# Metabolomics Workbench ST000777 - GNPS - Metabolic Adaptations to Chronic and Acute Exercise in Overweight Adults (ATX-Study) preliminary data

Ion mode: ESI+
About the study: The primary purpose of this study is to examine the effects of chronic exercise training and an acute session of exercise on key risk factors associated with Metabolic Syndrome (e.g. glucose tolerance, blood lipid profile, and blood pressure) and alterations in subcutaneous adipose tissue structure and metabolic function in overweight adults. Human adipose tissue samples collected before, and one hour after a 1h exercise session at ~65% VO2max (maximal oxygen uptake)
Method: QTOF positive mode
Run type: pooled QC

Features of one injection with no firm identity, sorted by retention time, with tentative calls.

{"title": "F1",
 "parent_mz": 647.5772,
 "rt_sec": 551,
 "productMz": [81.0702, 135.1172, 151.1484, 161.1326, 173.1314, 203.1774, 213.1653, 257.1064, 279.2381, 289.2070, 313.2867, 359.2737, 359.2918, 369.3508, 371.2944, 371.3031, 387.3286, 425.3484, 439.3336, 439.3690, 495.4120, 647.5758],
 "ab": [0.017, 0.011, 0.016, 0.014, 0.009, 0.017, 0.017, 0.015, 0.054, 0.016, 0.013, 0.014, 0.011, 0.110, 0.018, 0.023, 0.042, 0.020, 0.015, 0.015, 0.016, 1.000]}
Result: Best ion formula, uncertain: C45H75O2+.

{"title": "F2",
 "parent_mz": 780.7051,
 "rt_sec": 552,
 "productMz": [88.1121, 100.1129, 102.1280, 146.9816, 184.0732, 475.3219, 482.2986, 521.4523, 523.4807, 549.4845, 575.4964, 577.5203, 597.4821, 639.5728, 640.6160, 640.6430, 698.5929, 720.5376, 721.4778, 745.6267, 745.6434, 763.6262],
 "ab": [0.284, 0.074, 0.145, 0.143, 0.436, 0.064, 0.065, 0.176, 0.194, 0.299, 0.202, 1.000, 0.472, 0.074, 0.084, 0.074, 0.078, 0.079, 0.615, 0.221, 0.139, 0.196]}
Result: By mass alone: 102.1280 C6H16N+, 100.1129 C6H14N+, 88.1121 C5H14N+.

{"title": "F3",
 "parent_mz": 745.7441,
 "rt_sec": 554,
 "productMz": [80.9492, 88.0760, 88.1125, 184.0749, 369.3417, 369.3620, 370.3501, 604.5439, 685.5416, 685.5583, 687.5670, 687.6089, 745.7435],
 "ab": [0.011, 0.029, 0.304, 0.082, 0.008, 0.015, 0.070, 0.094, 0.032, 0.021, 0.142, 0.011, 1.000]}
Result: By mass alone: 88.1125 C5H14N+, 88.0760 C4H10NO+.

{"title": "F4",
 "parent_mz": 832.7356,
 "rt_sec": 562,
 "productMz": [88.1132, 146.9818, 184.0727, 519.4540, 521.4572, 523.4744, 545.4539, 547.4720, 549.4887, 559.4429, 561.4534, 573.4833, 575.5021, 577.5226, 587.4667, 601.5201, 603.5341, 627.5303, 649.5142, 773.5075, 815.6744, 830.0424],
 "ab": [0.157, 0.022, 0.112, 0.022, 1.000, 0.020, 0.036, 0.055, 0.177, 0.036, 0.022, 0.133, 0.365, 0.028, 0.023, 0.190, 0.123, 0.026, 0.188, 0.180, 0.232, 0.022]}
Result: Best ion formula, uncertain: C52H98NO6+. A better scan would help confirm this. (p = 0.80).
Assigned peaks: 603.5341 C39H71O4+; 601.5201 C39H69O4+; 549.4887 C35H65O4+; 547.4720 C35H63O4+; 521.4572 C33H61O4+

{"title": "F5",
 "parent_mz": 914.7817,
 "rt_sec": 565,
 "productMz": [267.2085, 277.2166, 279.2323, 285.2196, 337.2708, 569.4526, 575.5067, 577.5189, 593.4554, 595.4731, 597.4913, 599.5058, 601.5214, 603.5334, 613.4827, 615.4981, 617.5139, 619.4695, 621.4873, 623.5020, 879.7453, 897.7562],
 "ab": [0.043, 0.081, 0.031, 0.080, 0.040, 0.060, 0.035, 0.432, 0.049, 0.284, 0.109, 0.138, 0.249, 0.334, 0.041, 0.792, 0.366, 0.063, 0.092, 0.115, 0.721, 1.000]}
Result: Best ion formula, uncertain: C57H104NO7+.
Assigned peaks: 897.7562 C57H101O7+ (NH3 lost); 879.7453 C57H99O6+ (H2O + NH3 lost); 617.5139 C39H69O5+; 615.4981 C39H67O5+; 613.4827 C39H65O5+; 601.5214 C39H69O4+; 599.5058 C39H67O4+; 597.4913 C39H65O4+; 577.5189 C37H69O4+; 277.2166 C18H29O2+

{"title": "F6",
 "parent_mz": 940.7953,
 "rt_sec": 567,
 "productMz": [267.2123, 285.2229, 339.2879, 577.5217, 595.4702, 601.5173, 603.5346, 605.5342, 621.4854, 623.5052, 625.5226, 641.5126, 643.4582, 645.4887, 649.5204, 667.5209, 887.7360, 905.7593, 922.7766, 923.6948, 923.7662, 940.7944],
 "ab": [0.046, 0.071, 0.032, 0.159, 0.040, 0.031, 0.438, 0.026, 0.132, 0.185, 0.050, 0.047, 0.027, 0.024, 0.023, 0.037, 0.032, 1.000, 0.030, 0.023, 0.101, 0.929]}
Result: Best ion formula, uncertain: C59H106NO7+.
Assigned peaks: 940.7944 precursor; 905.7593 C59H101O6+ (H2O + NH3 lost); 625.5226 C41H69O4+; 623.5052 C41H67O4+; 603.5346 C39H71O4+; 577.5217 C37H69O4+; 285.2229 C20H29O+; 267.2123 C20H27+

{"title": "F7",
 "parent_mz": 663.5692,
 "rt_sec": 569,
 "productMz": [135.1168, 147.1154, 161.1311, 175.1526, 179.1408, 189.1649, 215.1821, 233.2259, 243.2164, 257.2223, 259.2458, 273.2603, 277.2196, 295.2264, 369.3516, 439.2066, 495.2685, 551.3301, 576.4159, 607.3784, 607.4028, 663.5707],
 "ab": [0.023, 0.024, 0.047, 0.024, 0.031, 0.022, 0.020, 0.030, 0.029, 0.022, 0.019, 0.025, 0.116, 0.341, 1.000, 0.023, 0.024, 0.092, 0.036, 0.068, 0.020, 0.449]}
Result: Likely formula C45H74O3 ([M+H]+, ion C45H75O3+). Class: Steroids and steroid derivatives. A better scan would help confirm this. (p = 0.91).
Assigned peaks: 663.5707 precursor; 369.3516 C27H45+

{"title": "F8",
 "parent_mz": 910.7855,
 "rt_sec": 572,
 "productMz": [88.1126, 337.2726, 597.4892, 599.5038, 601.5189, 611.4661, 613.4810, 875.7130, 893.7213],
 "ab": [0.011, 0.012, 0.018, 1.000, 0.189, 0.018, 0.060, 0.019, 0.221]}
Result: Likely formula C58H100O6 ([M+NH4]+, ion C58H104NO6+). Class: Glycerolipids. (p = 0.78).
Assigned peaks: 601.5189 C39H69O4+; 599.5038 C39H67O4+

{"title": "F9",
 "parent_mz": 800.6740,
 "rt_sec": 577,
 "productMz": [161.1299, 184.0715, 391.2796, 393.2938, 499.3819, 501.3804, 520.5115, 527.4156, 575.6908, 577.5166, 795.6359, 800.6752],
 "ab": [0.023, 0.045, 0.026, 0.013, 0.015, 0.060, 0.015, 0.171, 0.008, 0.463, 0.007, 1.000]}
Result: Best ion formula, uncertain: C50H90NO6+. A better scan would help confirm this.

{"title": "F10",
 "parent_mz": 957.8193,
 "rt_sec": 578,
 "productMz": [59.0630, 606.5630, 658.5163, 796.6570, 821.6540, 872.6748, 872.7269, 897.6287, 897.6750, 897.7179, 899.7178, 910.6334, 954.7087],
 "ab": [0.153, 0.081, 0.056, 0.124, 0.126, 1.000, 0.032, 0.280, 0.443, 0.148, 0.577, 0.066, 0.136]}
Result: Best ion formula, uncertain: C59H109N2O7+. This ion alone may not settle the call.

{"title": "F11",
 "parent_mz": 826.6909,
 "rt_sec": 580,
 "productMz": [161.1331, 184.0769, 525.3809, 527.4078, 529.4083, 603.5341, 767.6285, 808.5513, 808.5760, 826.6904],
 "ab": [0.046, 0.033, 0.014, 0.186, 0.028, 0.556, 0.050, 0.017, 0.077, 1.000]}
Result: Best ion formula, uncertain: C52H92NO6+.
Assigned peaks: 826.6904 precursor; 603.5341 C39H71O4+; 184.0769 C12H10NO+; 161.1331 C12H17+

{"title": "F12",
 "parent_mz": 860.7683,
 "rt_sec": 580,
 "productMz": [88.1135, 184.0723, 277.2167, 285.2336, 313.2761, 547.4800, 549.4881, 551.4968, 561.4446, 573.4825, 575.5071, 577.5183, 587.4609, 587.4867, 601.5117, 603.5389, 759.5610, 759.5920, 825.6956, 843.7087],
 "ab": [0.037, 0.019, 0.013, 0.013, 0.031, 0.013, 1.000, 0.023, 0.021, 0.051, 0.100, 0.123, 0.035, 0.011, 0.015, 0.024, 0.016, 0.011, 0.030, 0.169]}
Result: Best ion formula, uncertain: C54H102NO6+.
Assigned peaks: 575.5071 C37H67O4+; 549.4881 C35H65O4+

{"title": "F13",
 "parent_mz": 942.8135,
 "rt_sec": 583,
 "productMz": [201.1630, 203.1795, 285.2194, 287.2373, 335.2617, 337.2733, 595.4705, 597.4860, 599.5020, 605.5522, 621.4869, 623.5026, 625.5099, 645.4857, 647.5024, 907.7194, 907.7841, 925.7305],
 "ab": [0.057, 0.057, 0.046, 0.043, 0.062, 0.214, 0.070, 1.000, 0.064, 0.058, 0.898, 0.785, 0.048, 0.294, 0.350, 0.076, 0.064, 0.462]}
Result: Best ion formula, uncertain: C57H109NNaO7+. This ion alone may not settle the call.

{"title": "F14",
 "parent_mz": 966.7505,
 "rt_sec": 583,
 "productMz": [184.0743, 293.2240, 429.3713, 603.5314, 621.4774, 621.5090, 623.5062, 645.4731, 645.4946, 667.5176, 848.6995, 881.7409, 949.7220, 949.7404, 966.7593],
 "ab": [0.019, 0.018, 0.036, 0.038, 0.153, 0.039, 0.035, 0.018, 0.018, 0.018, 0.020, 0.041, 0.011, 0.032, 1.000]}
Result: Ion formula C63H100NO6+; adduct and structure open. Class: Glycerolipids. A better scan would help confirm this. (p = 0.95).
Assigned peaks: 966.7593 precursor; 881.7409 C60H97O4+ (C3H3NO2 lost); 848.6995 C58H90NO3+; 667.5176 C42H69NO5+•; 645.4946 C46H63NO+•; 623.5062 C41H67O4+; 621.4774 C40H63NO4+•; 184.0743 C9H12O4+•

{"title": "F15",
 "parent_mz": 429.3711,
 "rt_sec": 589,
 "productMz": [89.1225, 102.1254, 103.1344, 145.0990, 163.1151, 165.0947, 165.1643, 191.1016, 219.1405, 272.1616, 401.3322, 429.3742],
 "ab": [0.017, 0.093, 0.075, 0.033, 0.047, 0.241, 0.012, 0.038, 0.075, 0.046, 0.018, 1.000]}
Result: Best ion formula, uncertain: C29H49O2+. A better scan would help confirm this.

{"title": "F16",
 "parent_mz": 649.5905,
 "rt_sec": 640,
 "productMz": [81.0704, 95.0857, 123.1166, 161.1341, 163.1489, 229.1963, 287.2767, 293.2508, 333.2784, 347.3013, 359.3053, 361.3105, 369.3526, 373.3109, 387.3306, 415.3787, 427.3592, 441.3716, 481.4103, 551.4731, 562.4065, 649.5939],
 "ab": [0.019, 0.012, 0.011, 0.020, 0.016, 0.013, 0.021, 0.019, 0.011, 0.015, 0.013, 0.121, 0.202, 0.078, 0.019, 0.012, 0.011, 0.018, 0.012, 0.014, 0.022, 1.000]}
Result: Tentatively the lipid CE 18:2 (C45H76O2, [M+H]+). (p = 0.54).
Assigned peaks: 649.5939 precursor; 427.3592 C29H47O2+; 373.3109 C25H41O2+; 369.3526 C27H45+; 361.3105 C24H41O2+; 229.1963 C17H25+; 163.1489 C12H19+; 161.1341 C12H17+; 123.1166 C9H15+; 95.0857 C7H11+; 81.0704 C6H9+

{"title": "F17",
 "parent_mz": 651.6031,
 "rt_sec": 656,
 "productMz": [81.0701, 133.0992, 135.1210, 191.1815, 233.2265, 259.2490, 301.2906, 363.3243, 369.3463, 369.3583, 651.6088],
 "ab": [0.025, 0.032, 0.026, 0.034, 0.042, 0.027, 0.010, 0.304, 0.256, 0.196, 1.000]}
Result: Best ion formula, uncertain: C45H79O2+. A better scan would help confirm this.

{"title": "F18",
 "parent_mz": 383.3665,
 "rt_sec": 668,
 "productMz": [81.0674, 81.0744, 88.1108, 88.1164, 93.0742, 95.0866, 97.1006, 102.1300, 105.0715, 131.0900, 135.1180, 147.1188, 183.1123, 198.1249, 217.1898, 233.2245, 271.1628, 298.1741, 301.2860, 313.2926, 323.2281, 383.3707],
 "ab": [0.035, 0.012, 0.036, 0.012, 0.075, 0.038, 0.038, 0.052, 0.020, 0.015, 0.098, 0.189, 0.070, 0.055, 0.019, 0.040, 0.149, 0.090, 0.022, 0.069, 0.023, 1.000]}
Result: By mass alone: 135.1180 C10H15+, 95.0866 C7H11+.

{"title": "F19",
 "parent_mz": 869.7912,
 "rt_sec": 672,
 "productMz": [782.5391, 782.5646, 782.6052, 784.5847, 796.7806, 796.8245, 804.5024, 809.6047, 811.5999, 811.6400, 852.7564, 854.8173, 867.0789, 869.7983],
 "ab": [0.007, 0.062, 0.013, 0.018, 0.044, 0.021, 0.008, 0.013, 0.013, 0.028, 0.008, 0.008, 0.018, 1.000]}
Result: Ion formula C55H106NaO5+; adduct and structure open. This ion alone may not settle the call.

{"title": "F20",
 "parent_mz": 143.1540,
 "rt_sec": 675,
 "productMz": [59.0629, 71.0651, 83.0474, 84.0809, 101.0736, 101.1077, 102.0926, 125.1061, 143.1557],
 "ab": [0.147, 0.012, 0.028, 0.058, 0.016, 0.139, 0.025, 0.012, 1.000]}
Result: Likely formula C8H18N2 ([M+H]+, ion C8H19N2+).

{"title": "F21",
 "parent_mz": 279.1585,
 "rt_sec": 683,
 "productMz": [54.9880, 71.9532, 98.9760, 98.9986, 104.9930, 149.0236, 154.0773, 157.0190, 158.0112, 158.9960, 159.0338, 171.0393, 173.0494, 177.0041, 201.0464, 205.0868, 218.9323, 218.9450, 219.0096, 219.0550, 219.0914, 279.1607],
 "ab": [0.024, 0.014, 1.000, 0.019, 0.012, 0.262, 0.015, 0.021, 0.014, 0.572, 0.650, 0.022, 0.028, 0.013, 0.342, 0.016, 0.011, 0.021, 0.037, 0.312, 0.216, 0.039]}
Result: Likely calcium adduct ion: CaC10H27N2O4+. (p = 0.73)

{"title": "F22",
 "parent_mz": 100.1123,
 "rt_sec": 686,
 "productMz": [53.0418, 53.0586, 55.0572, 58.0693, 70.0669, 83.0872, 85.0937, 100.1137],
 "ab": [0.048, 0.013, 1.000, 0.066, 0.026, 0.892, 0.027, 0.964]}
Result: Ion formula C6H14N+; adduct and structure open. Possibly formed in the source.
